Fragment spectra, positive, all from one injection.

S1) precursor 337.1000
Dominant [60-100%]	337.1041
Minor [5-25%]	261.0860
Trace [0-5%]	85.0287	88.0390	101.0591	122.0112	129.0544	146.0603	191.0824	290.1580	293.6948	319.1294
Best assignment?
By mass alone: 88.0390 C3H6NO2+, 85.0287 C4H5O2+. No formula scored well. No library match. Elutes at 0.6 min.

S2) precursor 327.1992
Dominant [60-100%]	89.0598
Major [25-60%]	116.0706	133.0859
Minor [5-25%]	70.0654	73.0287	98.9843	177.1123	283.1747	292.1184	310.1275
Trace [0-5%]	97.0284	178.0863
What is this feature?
By mass alone: 116.0706 C5H10NO2+, 89.0598 C4H9O2+, 73.0287 C3H5O2+, 70.0654 C4H8N+. Often a marker: 89.0598 (polyethylene glycol unit); isomers are possible. No formula scored well. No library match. Elutes at 0.6 min.

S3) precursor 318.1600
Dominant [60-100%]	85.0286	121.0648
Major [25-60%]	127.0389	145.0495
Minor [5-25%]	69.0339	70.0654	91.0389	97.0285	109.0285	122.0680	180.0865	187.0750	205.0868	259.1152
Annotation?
By mass alone: 91.0389 C3H7O3+, 85.0286 C4H5O2+, 70.0654 C4H8N+, 69.0339 C4H5O+. No formula scored well. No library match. Elutes at 0.6 min.

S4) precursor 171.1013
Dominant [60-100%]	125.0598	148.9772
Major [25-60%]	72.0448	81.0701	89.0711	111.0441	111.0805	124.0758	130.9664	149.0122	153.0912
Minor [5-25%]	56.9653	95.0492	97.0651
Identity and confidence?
Ion C9H15O3+, likely [M+H]+ of C9H14O3; structure open. Elutes at 0.7 min.

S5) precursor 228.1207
Dominant [60-100%]	228.1207 [C9H19NNaO4+ precursor]
Major [25-60%]	70.0655 [C4H8N+]
Minor [5-25%]	84.0445 [C4H6NO+]	115.0367 [C3H8NaO3+]	116.0708 [C5H10NO2+]	181.0980	199.0079	209.0606	209.0931
Trace [0-5%]	113.9636	151.0756 [C9H11O2+ loss of H8NNaO2]	154.9820	167.0702	181.0495
Best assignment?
Tentative composition C9H19NNaO4+. Elutes at 0.7 min.

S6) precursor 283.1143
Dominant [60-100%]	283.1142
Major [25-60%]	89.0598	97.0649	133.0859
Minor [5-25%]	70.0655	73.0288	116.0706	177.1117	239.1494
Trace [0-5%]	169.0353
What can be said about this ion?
By mass alone: 116.0706 C5H10NO2+, 89.0598 C4H9O2+, 73.0288 C3H5O2+, 70.0655 C4H8N+. Often a marker: 89.0598 (polyethylene glycol unit); isomers are possible. Candidate ion formulas, none certain: C9H19N2O8+ 0.08. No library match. Elutes at 0.7 min.

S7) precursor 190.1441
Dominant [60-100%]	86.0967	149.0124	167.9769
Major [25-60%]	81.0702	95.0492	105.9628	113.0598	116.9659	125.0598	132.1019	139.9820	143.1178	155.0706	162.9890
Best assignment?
Tentative composition C9H20NO3+. Much of the strong signal is not assigned to this ion. Elutes at 0.7 min.

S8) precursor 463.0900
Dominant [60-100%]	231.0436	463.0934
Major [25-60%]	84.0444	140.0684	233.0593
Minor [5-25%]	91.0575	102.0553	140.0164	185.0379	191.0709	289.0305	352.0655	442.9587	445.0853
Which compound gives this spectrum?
By mass alone: 102.0553 C4H8NO2+, 84.0444 C4H6NO+. Often a marker: 84.0444 (glutamate or glutamine fragment); isomers are possible. No formula scored well. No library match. Elutes at 0.7 min.

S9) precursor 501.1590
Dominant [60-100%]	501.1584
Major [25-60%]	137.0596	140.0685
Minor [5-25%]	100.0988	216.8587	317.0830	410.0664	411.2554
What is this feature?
Composition C20H30NaO13+; not identified further. A better scan would help confirm this. Elutes at 0.7 min.

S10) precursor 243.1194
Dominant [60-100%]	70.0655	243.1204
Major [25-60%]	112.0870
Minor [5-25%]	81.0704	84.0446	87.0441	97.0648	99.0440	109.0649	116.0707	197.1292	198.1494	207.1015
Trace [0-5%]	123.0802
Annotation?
By mass alone: 87.0441 C4H7O2+, 81.0704 C6H9+. No formula scored well. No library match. Elutes at 0.7 min.

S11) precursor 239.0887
Dominant [60-100%]	239.0890 [C10H16NaO5+ precursor]
Major [25-60%]	89.0598 [C4H9O2+]
Minor [5-25%]	59.0497 [C3H7O+]	105.0337 [C7H5O+]	133.0860 [C6H13O3+]	163.0755 [C10H11O2+ loss of H5NaO3]	170.0811	177.9924	179.0680 [C8H12NaO3+ loss of C2H4O2]	195.1229
Trace [0-5%]	73.0287 [C3H5O2+]	120.0808	181.0468 [C7H10NaO4+ loss of C3H6O]	221.0786 [C10H14NaO4+ loss of H2O]
What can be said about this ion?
Tentative composition C10H16NaO5+. A better scan would help confirm this. Elutes at 0.7 min.

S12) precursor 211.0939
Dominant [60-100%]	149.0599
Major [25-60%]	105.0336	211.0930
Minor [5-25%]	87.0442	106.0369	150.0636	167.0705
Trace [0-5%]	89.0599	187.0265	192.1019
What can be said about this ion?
Composition C9H16NaO4+; not identified further. This ion alone may not settle the call. Elutes at 0.7 min.

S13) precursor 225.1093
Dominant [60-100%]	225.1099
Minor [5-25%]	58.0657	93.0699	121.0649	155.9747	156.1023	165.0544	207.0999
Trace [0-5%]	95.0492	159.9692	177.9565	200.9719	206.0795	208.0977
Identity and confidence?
Precursor loses H2O to 207.0999. By mass alone: 58.0657 C3H8N+. No formula scored well. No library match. Elutes at 0.7 min.

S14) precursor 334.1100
Dominant [60-100%]	137.0598 [C8H9O2+]	202.0700 [C7H9N5NaO+]
Major [25-60%]	85.0286 [C4H5O2+]	334.1128 [C12H17N5NaO5+ precursor]
Minor [5-25%]	127.0390 [C6H7O3+]	138.0631	145.0495	149.0128	149.0601 [C9H9O2+]	150.0634 [C5H9N3NaO+]	155.0704 [C8H11O3+]	177.0075	203.0726
What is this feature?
Ion C12H17N5NaO5+, likely [M+Na]+ of C12H17N5O5; structure open. Elutes at 0.7 min.
Candidates for C12H17N5O5 [M+Na]+, with the chance of each: N2,N2-Dimethylguanosine, CN(C)c1nc2c(ncn2C2OC(CO)C(O)C2O)c(=O)[nH]1 (0.30); CCNc1nc2c(ncn2C2OC(CO)C(O)C2O)c(=O)[nH]1 (0.04); none of these (0.66)

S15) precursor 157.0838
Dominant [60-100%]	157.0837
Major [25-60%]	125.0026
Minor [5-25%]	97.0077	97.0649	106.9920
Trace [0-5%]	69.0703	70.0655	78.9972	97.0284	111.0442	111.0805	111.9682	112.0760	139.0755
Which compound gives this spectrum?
No formula scored well. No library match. Elutes at 0.7 min.

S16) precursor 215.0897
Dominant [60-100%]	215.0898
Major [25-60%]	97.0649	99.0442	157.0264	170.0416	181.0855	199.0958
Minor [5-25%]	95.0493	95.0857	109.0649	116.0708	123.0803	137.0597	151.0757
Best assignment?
By mass alone: 95.0857 C7H11+. No formula scored well. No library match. Elutes at 0.7 min.

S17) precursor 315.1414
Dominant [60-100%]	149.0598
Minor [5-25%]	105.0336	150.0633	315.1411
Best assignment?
No formula scored well. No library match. Elutes at 0.7 min.

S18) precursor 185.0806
Dominant [60-100%]	84.9599	121.0648 [C8H9O+ loss of CH2O2 + H2O]	126.0914
Major [25-60%]	85.0285 [C4H5O2+]	93.0700 [C7H9+ loss of C2H4O4]	97.0649 [C6H9O+ loss of C3H4O3]	98.0602	107.0857 [C8H11+ loss of CH2O4]	109.0649 [C7H9O+ loss of C2H4O3]	125.0597 [C7H9O2+ loss of C2H4O2]	126.0550	139.0754 [C8H11O2+ loss of CH2O2]	149.0600 [C9H9O2+ loss of 2 H2O]	167.1066
What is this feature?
Composition C9H13O4+; not identified further. Elutes at 0.8 min.

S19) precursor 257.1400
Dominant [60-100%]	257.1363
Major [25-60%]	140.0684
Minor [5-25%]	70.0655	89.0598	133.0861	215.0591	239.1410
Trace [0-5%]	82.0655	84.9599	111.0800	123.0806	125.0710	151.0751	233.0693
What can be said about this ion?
By mass alone: 89.0598 C4H9O2+, 82.0655 C5H8N+, 70.0655 C4H8N+. Often a marker: 89.0598 (polyethylene glycol unit); isomers are possible. No formula scored well. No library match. Elutes at 0.8 min.

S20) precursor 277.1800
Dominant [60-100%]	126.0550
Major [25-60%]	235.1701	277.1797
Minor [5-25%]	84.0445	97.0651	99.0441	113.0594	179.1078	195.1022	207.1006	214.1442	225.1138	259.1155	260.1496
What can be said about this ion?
Tentative composition C17H25O3+. Much of the strong signal is not assigned to this ion. Elutes at 0.8 min.

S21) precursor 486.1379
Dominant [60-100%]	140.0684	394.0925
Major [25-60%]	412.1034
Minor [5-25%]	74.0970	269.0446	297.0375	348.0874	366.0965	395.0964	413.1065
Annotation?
By mass alone: 74.0970 C4H12N+. Candidate ion formulas, none certain: C22H25NNaO10+ 0.35. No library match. Elutes at 0.8 min.

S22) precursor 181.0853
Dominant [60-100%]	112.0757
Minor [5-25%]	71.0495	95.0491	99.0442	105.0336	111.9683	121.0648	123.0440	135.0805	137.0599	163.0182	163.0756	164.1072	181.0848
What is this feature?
Composition C10H13O3+; not identified further. A better scan would help confirm this. Much of the strong signal is not assigned to this ion. Elutes at 0.8 min.

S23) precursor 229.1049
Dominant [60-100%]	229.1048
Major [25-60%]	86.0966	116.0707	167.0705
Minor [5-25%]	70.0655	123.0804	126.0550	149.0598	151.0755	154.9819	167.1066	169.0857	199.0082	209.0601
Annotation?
By mass alone: 86.0966 C5H12N+, 70.0655 C4H8N+. Often a marker: 86.0966 (leucine or isoleucine immonium), 70.0655 (proline immonium); isomers are possible. No formula scored well. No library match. Elutes at 0.8 min.

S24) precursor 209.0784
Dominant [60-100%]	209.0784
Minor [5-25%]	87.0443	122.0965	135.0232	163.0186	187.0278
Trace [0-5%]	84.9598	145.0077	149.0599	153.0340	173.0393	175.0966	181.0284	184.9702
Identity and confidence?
Tentative composition C9H14NaO4+. Elutes at 0.8 min.

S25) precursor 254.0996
Dominant [60-100%]	254.0996 [C10H17NNaO5+ precursor]
Major [25-60%]	148.0370 [C6H7NNaO2+]
Minor [5-25%]	57.0704 [C4H9+]	70.0654 [C4H8N+]	81.0701 [C6H9+]	83.0106 [C2H4NaO2+]	87.0443 [C4H7O2+]	89.0599 [C4H9O2+]	123.0549	195.0988 [C9H16NaO3+ loss of CHNO2]
Trace [0-5%]	109.1010 [C8H13+]	112.0869	149.0402	213.9231
Best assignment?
Tentative composition C10H17NNaO5+. This ion alone may not settle the call. Elutes at 0.8 min.

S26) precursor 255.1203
Dominant [60-100%]	255.1201 [C11H20NaO5+ precursor]
Minor [5-25%]	87.0442 [C4H7O2+]	89.0597 [C4H9O2+]	133.0860 [C6H13O3+]	148.0368	239.1495
Trace [0-5%]	83.0105 [C2H4NaO2+]	123.0547	131.0705 [C6H11O3+]	149.0598 [C9H9O2+]	163.0745 [C10H11O2+ loss of CH9NaO3]	213.9224	215.0588	237.0732
What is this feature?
Ion C11H20NaO5+, likely [M+Na]+ of C11H20O5; structure open. A better scan would help confirm this. Elutes at 0.8 min.

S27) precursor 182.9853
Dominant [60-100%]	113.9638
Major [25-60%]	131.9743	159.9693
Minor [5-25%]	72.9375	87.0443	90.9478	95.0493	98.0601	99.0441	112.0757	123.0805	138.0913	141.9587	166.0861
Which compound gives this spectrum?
Probably not a sample metabolite as such: iron adduct ion, FeC5H7N2O2+. A better scan would help confirm this. Elutes at 0.8 min.

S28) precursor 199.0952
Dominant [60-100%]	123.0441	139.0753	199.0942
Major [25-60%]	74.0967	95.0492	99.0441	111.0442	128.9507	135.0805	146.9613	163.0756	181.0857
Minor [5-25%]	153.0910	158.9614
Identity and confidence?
Precursor loses H2O to 181.0857. No formula scored well. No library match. Elutes at 0.9 min.

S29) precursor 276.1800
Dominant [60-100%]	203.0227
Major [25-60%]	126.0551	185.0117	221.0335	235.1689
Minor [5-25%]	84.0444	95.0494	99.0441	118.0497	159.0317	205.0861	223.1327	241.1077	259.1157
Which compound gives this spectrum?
Tentative composition C13H26NO5+. A better scan would help confirm this. Much of the strong signal is not assigned to this ion. Elutes at 0.9 min.

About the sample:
Sample origin: Homo sapiens
Instrument: Q Exactive
Sample: material: feces; time: day 2; method: C18 reverse phase, positive ESI, Q Exactive; extract: ethanol-water (9:1)
